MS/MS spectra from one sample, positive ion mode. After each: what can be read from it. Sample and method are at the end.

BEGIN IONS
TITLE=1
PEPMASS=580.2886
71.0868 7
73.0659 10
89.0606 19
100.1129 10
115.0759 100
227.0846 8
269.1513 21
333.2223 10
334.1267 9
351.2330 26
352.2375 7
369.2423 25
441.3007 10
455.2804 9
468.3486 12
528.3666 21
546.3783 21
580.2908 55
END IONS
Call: Small ions: 100.1129 C6H14N+, 89.0606 C4H9O2+, 73.0659 C4H9O+, 71.0868 C5H11+. tR 13.2 min.

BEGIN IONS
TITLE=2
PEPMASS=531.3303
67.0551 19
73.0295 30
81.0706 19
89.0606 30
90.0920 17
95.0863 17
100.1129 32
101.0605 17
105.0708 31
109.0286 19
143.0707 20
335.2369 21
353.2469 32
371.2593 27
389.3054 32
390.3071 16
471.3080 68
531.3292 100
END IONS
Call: Ion C29H48NaO7+, likely [M+Na]+ of C29H48O7; structure open. A better scan would help confirm this. Estimated probability 0.75. tR 13.2 min.
Assigned peaks: 67.0551 C5H7+; 73.0295 C3H5O2+; 81.0706 C6H9+; 95.0863 C7H11+; 101.0605 C5H9O2+; 105.0708 C8H9+; 109.0286 C6H5O2+; 335.2369 C22H32NaO+ (loss of C7H16O6); 353.2469 C22H34NaO2+ (loss of C7H14O5); 471.3080 C27H44NaO5+ (loss of C2H4O2); 531.3292 precursor

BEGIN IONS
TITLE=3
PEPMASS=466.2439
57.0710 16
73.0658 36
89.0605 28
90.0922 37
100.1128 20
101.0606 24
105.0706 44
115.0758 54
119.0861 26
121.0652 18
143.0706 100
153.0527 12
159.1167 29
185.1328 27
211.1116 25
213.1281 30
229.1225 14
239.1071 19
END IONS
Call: Candidate ion formulas, none certain: C24H36NO8+ 0.56. If C24H36NO8+: assigned ions: 239.1071 C16H15O2+, 229.1225 C15H17O2+, 213.1281 C15H17O+, 211.1116 C15H15O+, 185.1328 C14H17+, 159.1167 C12H15+, 121.0652 C8H9O+, 119.0861 C9H11+, 115.0758 C6H11O2+, 105.0706 C8H9+, 101.0606 C5H9O2+, 89.0605 C4H9O2+, 73.0658 C4H9O+, 57.0710 C4H9+. tR 13.2 min.

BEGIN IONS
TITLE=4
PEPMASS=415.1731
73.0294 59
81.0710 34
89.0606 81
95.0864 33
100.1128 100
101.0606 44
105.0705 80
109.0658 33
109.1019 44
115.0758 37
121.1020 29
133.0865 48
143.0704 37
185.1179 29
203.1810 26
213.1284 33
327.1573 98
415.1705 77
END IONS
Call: Small ions: 121.1020 C9H13+, 109.1019 C8H13+, 109.0658 C7H9O+, 105.0705 C8H9+, 101.0606 C5H9O2+, 100.1128 C6H14N+, 95.0864 C7H11+, 89.0606 C4H9O2+, 81.0710 C6H9+, 73.0294 C3H5O2+. tR 13.2 min.

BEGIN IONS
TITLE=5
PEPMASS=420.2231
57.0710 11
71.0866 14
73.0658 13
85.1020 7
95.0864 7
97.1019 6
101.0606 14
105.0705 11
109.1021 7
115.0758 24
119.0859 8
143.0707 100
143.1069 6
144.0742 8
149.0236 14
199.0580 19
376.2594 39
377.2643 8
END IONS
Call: Ion C19H34NO9+, likely [M+NH4]+ of C19H30O9; structure open. Estimated probability 0.81. tR 13.2 min.
Assigned peaks: 57.0710 C4H9+; 71.0866 C5H11+; 73.0658 C4H9O+; 85.1020 C6H13+; 95.0864 C7H11+; 97.1019 C7H13+; 101.0606 C5H9O2+; 105.0705 C8H9+; 109.1021 C8H13+; 115.0758 C6H11O2+; 119.0859 C9H11+; 143.1069 C8H15O2+; 149.0236 C8H5O3+

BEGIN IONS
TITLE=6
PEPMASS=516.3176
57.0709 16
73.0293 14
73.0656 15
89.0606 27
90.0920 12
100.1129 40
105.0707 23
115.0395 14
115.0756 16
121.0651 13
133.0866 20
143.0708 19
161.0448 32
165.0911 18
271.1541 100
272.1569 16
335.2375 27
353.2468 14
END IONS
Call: Small ions: 115.0395 C5H7O3+, 105.0707 C8H9+, 100.1129 C6H14N+, 90.0920 C4H12NO+, 89.0606 C4H9O2+, 73.0656 C4H9O+, 73.0293 C3H5O2+, 57.0709 C4H9+. tR 13.2 min.

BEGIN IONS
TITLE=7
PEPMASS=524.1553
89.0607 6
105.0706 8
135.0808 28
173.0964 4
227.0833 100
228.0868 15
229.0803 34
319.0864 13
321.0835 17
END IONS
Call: Small ions: 105.0706 C8H9+, 89.0607 C4H9O2+. tR 13.2 min.

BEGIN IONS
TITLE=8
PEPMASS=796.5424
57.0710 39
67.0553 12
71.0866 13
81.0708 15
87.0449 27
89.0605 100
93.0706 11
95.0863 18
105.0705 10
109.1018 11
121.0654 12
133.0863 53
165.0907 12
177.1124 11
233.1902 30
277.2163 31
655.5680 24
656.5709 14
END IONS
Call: [M+NH4]+ of C40H74O14; a weak lead is CCCCCCCCc1ccc(OCCOCCOCCOCCOCCOCCOCCOCCOCCOCCOCCOCCOCCO)cc1 or something close to it. Estimated probability 0.51. tR 13.2 min.
Assigned peaks: 57.0710 C4H9+; 67.0553 C5H7+; 71.0866 C5H11+; 81.0708 C6H9+; 87.0449 C4H7O2+; 89.0605 C4H9O2+; 93.0706 C7H9+; 95.0863 C7H11+; 105.0705 C8H9+; 109.1018 C8H13+; 121.0654 C8H9O+; 133.0863 C6H13O3+; 165.0907 C10H13O2+; 177.1124 C8H17O4+; 233.1902 C16H25O+; 277.2163 C18H29O2+
Chance of each structure for C40H74O14 [M+NH4]+: CCCCCCCCc1ccc(OCCOCCOCCOCCOCCOCCOCCOCCOCCOCCOCCOCCOCCO)cc1 0.14; Triton X-100.13, CC(C)(C)CC(C)(C)c1ccc(OCCOCCOCCOCCOCCOCCOCCOCCOCCOCCOCCOCCOCCO)cc1 0.09; not listed 0.77

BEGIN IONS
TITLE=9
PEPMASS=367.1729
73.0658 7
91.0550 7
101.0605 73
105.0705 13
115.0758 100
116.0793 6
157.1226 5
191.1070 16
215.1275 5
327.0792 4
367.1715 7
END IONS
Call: Ion C17H28NaO7+, likely [M+Na]+ of C17H28O7; structure open. This ion alone may not settle the call. Estimated probability 0.88. tR 13.2 min.
Assigned peaks: 73.0658 C4H9O+; 91.0550 C7H7+; 101.0605 C5H9O2+; 105.0705 C8H9+; 115.0758 C6H11O2+; 157.1226 C9H17O2+; 191.1070 C12H15O2+ (loss of C5H13NaO5); 367.1715 precursor

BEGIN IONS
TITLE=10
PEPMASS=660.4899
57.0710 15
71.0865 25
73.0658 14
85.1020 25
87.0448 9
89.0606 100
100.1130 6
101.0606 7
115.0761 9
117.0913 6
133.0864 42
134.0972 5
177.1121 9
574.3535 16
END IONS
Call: [M+NH4]+ of C32H66O12; a weak lead is CCCCCCCCCCOCCOCCOCCOCCOCCOCCOCCOCCOCCOCCOCCO or something close to it. Estimated probability 0.59. tR 13.2 min.
Assigned peaks: 57.0710 C4H9+; 71.0865 C5H11+; 73.0658 C4H9O+; 85.1020 C6H13+; 87.0448 C4H7O2+; 89.0606 C4H9O2+; 101.0606 C5H9O2+; 115.0761 C6H11O2+; 117.0913 C6H13O2+; 133.0864 C6H13O3+; 177.1121 C8H17O4+
Chance of each structure for C32H66O12 [M+NH4]+: CCCCCCCCCCOCCOCCOCCOCCOCCOCCOCCOCCOCCOCCOCCO 0.59; not listed 0.41

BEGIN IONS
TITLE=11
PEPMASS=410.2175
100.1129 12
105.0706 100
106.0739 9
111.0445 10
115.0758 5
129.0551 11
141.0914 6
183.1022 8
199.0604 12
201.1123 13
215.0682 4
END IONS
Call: Ion formula probably C21H32NO7+. Estimated probability 0.56. tR 13.3 min.
Assigned peaks: 100.1129 C6H14N+; 105.0706 C8H9+; 111.0445 C6H7O2+; 115.0758 C6H11O2+; 129.0551 C6H9O3+; 141.0914 C8H13O2+; 183.1022 C10H15O3+; 199.0604 C9H11O5+; 201.1123 C10H17O4+

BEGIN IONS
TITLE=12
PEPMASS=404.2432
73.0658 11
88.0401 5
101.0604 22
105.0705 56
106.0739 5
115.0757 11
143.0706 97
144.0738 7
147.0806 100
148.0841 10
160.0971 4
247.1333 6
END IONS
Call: Candidate ion formulas, none certain: C23H34NO5+ 0.72. If C23H34NO5+: main product ions: 247.1333 C15H19O3+, 160.0971 C7H14NO3+, 147.0806 C10H11O+, 115.0757 C6H11O2+, 105.0705 C8H9+, 101.0604 C5H9O2+, 88.0401 C3H6NO2+, 73.0658 C4H9O+. tR 13.3 min.

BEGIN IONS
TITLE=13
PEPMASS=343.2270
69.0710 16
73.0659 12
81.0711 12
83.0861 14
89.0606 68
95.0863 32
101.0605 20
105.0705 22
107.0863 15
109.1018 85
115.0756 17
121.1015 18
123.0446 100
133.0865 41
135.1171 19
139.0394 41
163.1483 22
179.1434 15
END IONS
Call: Ion formula probably C22H31O3+. Estimated probability 0.85. tR 13.3 min.
Assigned peaks: 69.0710 C5H9+; 73.0659 C4H9O+; 81.0711 C6H9+; 83.0861 C6H11+; 95.0863 C7H11+; 101.0605 C5H9O2+; 105.0705 C8H9+; 107.0863 C8H11+; 109.1018 C8H13+; 115.0756 C6H11O2+; 121.1015 C9H13+; 123.0446 C7H7O2+; 135.1171 C10H15+; 139.0394 C7H7O3+; 163.1483 C12H19+ (loss of C10H12O3); 179.1434 C12H19O+ (loss of C10H12O2)
Chance of each structure for C22H30O3 [M+H]+: siccanin, Cc1cc(O)c2c(c1)OC1(C)CCC3C(C)(C)CCCC34COC2C14 0.18; COC1=CC(=O)C(CC2(C)C(C)CCC3(C)C(C)=CCCC32)=CC1=O 0.07; C=C1CCCC2C1(C)CCC(C)C2(C)CC1=CC(=O)C(OC)=CC1=O 0.05; not listed 0.70

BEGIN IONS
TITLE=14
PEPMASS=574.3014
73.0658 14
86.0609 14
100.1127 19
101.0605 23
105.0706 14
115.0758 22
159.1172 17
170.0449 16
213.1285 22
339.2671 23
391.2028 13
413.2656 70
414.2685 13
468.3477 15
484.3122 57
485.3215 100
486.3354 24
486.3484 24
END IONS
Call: Candidate ion formulas, none certain: C32H45KN3O4+ 0.59. If right, neutral C32H45N3O4, [M+K]+. If C32H45KN3O4+: peaks explained: 486.3354 C28H44N3O4+, 484.3122 C30H43KN3+, 213.1285 C15H17O+, 170.0449 C7H8NO4+, 159.1172 C12H15+, 115.0758 C6H11O2+, 105.0706 C8H9+, 101.0605 C5H9O2+, 100.1127 C6H14N+, 86.0609 C4H8NO+, 73.0658 C4H9O+. tR 13.3 min.

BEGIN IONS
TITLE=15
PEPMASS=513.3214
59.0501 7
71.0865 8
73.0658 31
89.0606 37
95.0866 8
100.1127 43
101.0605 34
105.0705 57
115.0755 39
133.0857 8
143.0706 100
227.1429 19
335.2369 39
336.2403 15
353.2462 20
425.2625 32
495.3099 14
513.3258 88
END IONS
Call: Small ions: 105.0705 C8H9+, 101.0605 C5H9O2+, 100.1127 C6H14N+, 95.0866 C7H11+, 89.0606 C4H9O2+, 73.0658 C4H9O+, 71.0865 C5H11+, 59.0501 C3H7O+. tR 13.3 min.

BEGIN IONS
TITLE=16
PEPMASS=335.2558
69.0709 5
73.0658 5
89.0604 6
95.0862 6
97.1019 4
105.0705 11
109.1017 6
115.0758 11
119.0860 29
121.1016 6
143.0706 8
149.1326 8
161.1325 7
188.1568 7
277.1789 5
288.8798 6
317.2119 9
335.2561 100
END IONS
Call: Small ions: 121.1016 C9H13+, 119.0860 C9H11+, 109.1017 C8H13+, 105.0705 C8H9+, 97.1019 C7H13+, 95.0862 C7H11+, 89.0604 C4H9O2+, 73.0658 C4H9O+, 69.0709 C5H9+. Candidate ion formulas, none certain: C21H35O3+ 0.29. tR 13.3 min.

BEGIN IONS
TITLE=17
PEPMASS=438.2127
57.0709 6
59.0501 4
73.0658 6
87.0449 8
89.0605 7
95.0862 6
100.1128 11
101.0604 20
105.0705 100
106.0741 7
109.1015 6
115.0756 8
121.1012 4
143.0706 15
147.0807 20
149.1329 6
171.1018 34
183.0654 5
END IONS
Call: Ion formula probably C22H32NO8+. This spectrum alone may not be enough to confirm it. Estimated probability 0.66. tR 13.3 min.
Assigned peaks: 57.0709 C4H9+; 59.0501 C3H7O+; 73.0658 C4H9O+; 87.0449 C4H7O2+; 89.0605 C4H9O2+; 95.0862 C7H11+; 101.0604 C5H9O2+; 105.0705 C8H9+; 109.1015 C8H13+; 115.0756 C6H11O2+; 121.1012 C9H13+; 147.0807 C10H11O+; 149.1329 C11H17+; 171.1018 C9H15O3+; 183.0654 C9H11O4+
Chance of each structure for C22H28O8 [M+NH4]+: CC1CC12C(=O)C1=C(C(=O)C2O)C2(C)CCCC(C)(CC(=O)O)C2C(O)C1OC=O 0.04; Castaneiolide, CCCCCC1CC2=C(C(=O)OC2=O)C(O)C(O)(CCCC)CC2=C1C(=O)OC2=O 0.03; CCCCCC1CC2=C(C(=O)OC2=O)C(O)C(O)C(CCCC)C2=C1C(=O)OC2=O 0.03; not listed 0.90

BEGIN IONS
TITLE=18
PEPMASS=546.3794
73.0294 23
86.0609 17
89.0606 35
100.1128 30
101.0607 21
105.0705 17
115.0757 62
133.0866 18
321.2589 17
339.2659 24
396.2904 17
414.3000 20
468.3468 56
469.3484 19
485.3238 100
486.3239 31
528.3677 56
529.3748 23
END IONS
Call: Ion formula probably C32H52NO6+. Estimated probability 0.79. tR 13.3 min.
Assigned peaks: 73.0294 C3H5O2+; 86.0609 C4H8NO+; 100.1128 C6H14N+; 101.0607 C5H9O2+; 105.0705 C8H9+; 115.0757 C6H11O2+; 321.2589 C24H33+; 396.2904 C26H38NO2+ (loss of C6H14O4); 414.3000 C26H40NO3+ (loss of C6H12O3); 486.3239 C29H44NO5+ (loss of C3H8O); 528.3677 C32H50NO5+ (loss of H2O)

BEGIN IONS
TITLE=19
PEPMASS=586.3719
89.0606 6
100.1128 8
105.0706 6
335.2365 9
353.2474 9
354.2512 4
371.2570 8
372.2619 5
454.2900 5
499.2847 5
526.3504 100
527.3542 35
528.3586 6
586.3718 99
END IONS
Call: Ion formula probably C32H53NNaO7+. Estimated probability 0.61. tR 13.3 min.
Assigned peaks: 100.1128 C6H14N+; 105.0706 C8H9+; 335.2365 C22H32NaO+; 371.2570 C22H36NaO3+; 526.3504 C30H49NNaO5+ (loss of C2H4O2); 586.3718 precursor

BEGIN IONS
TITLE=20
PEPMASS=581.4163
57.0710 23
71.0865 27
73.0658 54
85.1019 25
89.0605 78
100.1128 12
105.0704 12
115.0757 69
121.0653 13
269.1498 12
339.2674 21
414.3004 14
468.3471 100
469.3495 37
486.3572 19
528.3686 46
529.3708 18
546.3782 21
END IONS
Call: Ion C32H57N2O7+, likely [M+NH4]+ of C32H53NO7; structure open. Estimated probability 0.80. tR 13.3 min.
Assigned peaks: 57.0710 C4H9+; 71.0865 C5H11+; 73.0658 C4H9O+; 85.1019 C6H13+; 100.1128 C6H14N+; 105.0704 C8H9+; 115.0757 C6H11O2+; 121.0653 C8H9O+; 269.1498 C13H21N2O4+; 339.2674 C19H35N2O3+; 468.3471 C30H46NO3+ (loss of C2H11NO4); 528.3686 C32H50NO5+ (loss of 2 H2O + NH3); 546.3782 C32H52NO6+ (loss of H2O + NH3)

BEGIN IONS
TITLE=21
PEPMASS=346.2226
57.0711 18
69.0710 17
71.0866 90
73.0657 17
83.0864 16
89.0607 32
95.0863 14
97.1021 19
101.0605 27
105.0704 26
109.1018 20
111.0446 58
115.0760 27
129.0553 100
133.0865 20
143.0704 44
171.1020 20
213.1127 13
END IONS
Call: Ion C17H32NO6+, likely [M+NH4]+ of C17H28O6; structure open. Estimated probability 0.89. tR 13.3 min.
Assigned peaks: 57.0711 C4H9+; 69.0710 C5H9+; 71.0866 C5H11+; 73.0657 C4H9O+; 83.0864 C6H11+; 89.0607 C4H9O2+; 95.0863 C7H11+; 97.1021 C7H13+; 101.0605 C5H9O2+; 105.0704 C8H9+; 109.1018 C8H13+; 111.0446 C6H7O2+; 115.0760 C6H11O2+; 129.0553 C6H9O3+; 133.0865 C6H13O3+; 171.1020 C9H15O3+ (loss of C8H17NO3); 213.1127 C11H17O4+ (loss of C6H15NO2)

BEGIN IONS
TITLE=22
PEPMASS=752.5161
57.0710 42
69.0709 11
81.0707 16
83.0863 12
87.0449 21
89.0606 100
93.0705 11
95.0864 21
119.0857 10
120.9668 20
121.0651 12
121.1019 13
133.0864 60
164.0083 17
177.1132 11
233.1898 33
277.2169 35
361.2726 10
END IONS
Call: Ion C38H74NO13+, likely [M+NH4]+ of C38H70O13; structure open. A better scan would help confirm this. Estimated probability 0.89. tR 13.3 min.
Assigned peaks: 57.0710 C4H9+; 69.0709 C5H9+; 81.0707 C6H9+; 83.0863 C6H11+; 87.0449 C4H7O2+; 89.0606 C4H9O2+; 93.0705 C7H9+; 95.0864 C7H11+; 119.0857 C9H11+; 121.0651 C8H9O+; 121.1019 C9H13+; 133.0864 C6H13O3+; 177.1132 C8H17O4+; 233.1898 C16H25O+; 277.2169 C18H29O2+
Chance of each structure for C38H70O13 [M+NH4]+: CC(C)(C)CC(C)(C)c1ccc(OCCOCCOCCOCCOCCOCCOCCOCCOCCOCCOCCOCCO)cc1 0.39; CCCCCCCCc1ccc(OCCOCCOCCOCCOCCOCCOCCOCCOCCOCCOCCOCCO)cc1 0.07; not listed 0.54

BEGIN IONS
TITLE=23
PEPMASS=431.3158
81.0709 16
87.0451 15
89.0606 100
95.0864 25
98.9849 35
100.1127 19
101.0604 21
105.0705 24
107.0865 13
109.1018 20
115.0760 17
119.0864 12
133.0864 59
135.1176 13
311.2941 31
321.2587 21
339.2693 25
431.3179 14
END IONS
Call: Ion formula probably C27H43O4+. Estimated probability 0.79. tR 13.3 min.
Assigned peaks: 81.0709 C6H9+; 87.0451 C4H7O2+; 95.0864 C7H11+; 101.0604 C5H9O2+; 105.0705 C8H9+; 107.0865 C8H11+; 109.1018 C8H13+; 115.0760 C6H11O2+; 119.0864 C9H11+; 135.1176 C10H15+; 311.2941 C20H39O2+ (loss of C7H4O2); 321.2587 C24H33+ (loss of C3H10O4); 339.2693 C24H35O+ (loss of C3H8O3); 431.3179 precursor

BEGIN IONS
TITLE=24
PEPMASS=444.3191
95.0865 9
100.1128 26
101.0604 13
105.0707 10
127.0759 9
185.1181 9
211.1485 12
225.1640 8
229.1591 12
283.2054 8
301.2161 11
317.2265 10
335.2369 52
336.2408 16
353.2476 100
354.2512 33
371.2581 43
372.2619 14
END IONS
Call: Small ions: 105.0707 C8H9+, 101.0604 C5H9O2+, 100.1128 C6H14N+, 95.0865 C7H11+. tR 13.3 min.

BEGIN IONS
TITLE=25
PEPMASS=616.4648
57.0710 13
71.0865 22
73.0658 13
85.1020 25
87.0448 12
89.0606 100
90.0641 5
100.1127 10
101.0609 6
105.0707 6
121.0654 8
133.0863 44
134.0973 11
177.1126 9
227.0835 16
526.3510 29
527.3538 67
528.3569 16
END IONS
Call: Ion C30H66NO11+, likely [M+NH4]+ of C30H62O11; structure open. Class: Organooxygen compounds. A better scan would help confirm this. Estimated probability 0.87. tR 13.4 min.
Assigned peaks: 57.0710 C4H9+; 71.0865 C5H11+; 73.0658 C4H9O+; 85.1020 C6H13+; 87.0448 C4H7O2+; 89.0606 C4H9O2+; 101.0609 C5H9O2+; 105.0707 C8H9+; 121.0654 C8H9O+; 133.0863 C6H13O3+; 177.1126 C8H17O4+
Chance of each structure for C30H62O11 [M+NH4]+: CCCCCCCCCCOCCOCCOCCOCCOCCOCCOCCOCCOCCOCCO 0.38; not listed 0.62

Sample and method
Organism or sample type: Fusarium fujikuroi
Acquired on: Q Exactive
Treatment: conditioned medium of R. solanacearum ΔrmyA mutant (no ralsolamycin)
Medium: high-nitrogen ICI medium (60 mM NH4NO3)
Material: culture extract
Data set: Fusarium
